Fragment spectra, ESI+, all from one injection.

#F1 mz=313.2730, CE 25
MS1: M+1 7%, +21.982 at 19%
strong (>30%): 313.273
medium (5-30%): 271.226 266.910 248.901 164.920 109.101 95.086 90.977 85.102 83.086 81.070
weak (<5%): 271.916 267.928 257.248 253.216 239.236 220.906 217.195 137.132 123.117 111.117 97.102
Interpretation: Composition C19H37O3+; not identified further. Confidence 1.00. Retention time: 23.7 min.
Peak assignments: 313.273 precursor | 257.248 C16H33O2+ (C3H4O lost) | 253.216 C16H29O2+ (C3H8O lost) | 239.236 C16H31O+ (C3H6O2 lost) | 217.195 C16H25+ (C3H12O3 lost) | 137.132 C10H17+ | 123.117 C9H15+ | 111.117 C8H15+ | 109.101 C8H13+ | 97.102 C7H13+ | 95.086 C7H11+ | 85.102 C6H13+ | 83.086 C6H11+ | 81.070 C6H9+

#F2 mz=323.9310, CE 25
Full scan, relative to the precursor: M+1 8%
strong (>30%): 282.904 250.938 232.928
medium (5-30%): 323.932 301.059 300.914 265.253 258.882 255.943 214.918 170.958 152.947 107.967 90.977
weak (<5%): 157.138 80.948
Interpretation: Reads as inorganic or metal-containing ion. Confidence 0.80. Retention time: 23.7 min.

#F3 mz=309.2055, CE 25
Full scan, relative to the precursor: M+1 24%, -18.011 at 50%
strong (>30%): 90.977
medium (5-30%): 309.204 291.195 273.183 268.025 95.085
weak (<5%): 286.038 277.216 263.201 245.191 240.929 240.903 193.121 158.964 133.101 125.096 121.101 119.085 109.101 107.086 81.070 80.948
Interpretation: Tentative composition C18H29O4+. Another ion of the same compound would help confirm this. Much of the strong signal is not assigned to this ion. Retention time: 23.7 min.

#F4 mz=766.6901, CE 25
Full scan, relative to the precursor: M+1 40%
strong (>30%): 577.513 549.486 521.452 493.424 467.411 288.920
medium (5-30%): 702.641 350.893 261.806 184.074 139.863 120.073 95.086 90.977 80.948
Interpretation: Composition C47H92NO6+; not identified further. This scan alone may not settle the call. Retention time: 23.7 min.

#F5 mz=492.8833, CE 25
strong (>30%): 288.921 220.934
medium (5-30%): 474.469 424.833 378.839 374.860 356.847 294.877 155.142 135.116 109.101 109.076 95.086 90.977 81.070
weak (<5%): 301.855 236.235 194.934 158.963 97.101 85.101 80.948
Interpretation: Reads as inorganic or metal-containing ion. Confidence 0.80. Retention time: 23.7 min.

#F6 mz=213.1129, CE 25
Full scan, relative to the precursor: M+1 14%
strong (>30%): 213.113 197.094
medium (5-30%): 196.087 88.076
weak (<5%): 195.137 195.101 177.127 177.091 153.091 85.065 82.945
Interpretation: C12H13N4+; most likely C12H12N4 as [M+H]+. No structure assigned. Confidence 0.86. Retention time: 23.7 min.
Peak assignments: 213.113 precursor | 197.094 C12H11N3+• | 196.087 C12H10N3+ (NH3 lost)
Structure candidates for C12H12N4 [M+H]+, most likely first: carbazole-3,6,9-triamine, Nc1ccc2c(c1)c1cc(N)ccc1n2N 0.12 | carbazole-2,7,9-triamine, Nc1ccc2c3ccc(N)cc3n(N)c2c1 0.10 | 5,10-dihydrophenazine-2,8-diamine, Nc1ccc2c(c1)Nc1cc(N)ccc1N2 0.05 | biphenylene-2,3,6,7-tetramine, Nc1cc2c(cc1N)-c1cc(N)c(N)cc1-2 0.05 | none of these 0.68

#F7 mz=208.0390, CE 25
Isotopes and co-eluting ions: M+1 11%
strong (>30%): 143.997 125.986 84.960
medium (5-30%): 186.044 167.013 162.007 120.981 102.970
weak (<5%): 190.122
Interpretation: Likely calcium adduct ion: CaC7H10N3O2+. Confidence 0.80. Retention time: 23.7 min.

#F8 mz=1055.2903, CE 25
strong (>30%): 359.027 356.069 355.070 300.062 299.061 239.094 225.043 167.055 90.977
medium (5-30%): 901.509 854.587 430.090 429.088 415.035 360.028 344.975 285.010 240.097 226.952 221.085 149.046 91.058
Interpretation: Reads as siloxane background ion. Confidence 0.95. Retention time: 23.7 min.

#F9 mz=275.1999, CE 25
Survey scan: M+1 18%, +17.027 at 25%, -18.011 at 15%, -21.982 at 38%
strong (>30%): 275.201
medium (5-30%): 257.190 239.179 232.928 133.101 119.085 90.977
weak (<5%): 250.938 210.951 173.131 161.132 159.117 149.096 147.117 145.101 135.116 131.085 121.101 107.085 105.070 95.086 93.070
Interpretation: Composition C18H27O2+; not identified further. Confidence 1.00. Retention time: 23.7 min.
Peak assignments: 275.201 precursor | 257.190 C18H25O+ (H2O lost) | 161.132 C12H17+ | 159.117 C12H15+ | 149.096 C10H13O+ | 147.117 C11H15+ | 145.101 C11H13+ | 135.116 C10H15+ | 133.101 C10H13+ | 131.085 C10H11+ | 121.101 C9H13+ | 119.085 C9H11+ | 107.085 C8H11+ | 105.070 C8H9+ | 95.086 C7H11+ | 93.070 C7H9+

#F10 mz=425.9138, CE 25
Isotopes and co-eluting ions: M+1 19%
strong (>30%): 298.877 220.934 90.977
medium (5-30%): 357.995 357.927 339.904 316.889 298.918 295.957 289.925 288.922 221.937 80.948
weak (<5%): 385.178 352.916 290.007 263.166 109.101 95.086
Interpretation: Reads as inorganic or metal-containing ion. Confidence 0.80. Retention time: 23.7 min.

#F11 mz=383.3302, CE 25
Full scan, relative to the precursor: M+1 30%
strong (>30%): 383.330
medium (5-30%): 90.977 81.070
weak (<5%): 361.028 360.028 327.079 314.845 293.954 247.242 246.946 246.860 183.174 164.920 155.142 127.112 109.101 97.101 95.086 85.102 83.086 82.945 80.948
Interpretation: Tentative composition C27H43O+. The call may need more than this one scan. Retention time: 23.7 min.

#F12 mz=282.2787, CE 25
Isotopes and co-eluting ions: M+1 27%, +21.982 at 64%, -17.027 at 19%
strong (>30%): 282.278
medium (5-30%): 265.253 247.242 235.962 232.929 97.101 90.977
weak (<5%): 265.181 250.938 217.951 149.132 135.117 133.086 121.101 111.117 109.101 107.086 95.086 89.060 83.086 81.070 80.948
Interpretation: Composition C18H36NO+; not identified further. Confidence 0.91. Retention time: 23.7 min.
Peak assignments: 282.278 precursor | 265.253 C18H33O+ (NH3 lost) | 247.242 C18H31+ (H2O + NH3 lost) | 149.132 C11H17+ | 135.117 C10H15+ | 121.101 C9H13+ | 111.117 C8H15+ | 109.101 C8H13+ | 107.086 C8H11+ | 97.101 C7H13+ | 95.086 C7H11+ | 83.086 C6H11+ | 81.070 C6H9+

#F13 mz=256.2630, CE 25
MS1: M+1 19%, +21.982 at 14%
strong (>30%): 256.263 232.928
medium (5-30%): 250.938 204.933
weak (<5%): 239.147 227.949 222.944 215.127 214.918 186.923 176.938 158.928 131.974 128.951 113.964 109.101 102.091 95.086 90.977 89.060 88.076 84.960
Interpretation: Composition C16H34NO+; not identified further. Another ion of the same compound would help confirm this. Retention time: 23.7 min.

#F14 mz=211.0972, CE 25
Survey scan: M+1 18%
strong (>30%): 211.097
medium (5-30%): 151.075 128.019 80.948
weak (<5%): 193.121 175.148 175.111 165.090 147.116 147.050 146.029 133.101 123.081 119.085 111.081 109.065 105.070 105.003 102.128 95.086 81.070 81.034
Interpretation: Tentative composition C11H15O4+. Retention time: 23.7 min.

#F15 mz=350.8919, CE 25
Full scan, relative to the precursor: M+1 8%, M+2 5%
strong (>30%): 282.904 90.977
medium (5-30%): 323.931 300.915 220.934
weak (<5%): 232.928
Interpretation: Reads as inorganic or metal-containing ion. Confidence 0.80. Retention time: 23.7 min.

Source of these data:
Source: Homo sapiens
MS platform: ABI Sciex 6600 TripleTOF
Study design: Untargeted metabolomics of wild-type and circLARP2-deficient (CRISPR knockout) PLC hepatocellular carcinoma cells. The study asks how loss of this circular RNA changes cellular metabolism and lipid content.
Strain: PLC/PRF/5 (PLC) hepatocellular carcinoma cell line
Material: Cultured cells
Genotype: wild type
Sample: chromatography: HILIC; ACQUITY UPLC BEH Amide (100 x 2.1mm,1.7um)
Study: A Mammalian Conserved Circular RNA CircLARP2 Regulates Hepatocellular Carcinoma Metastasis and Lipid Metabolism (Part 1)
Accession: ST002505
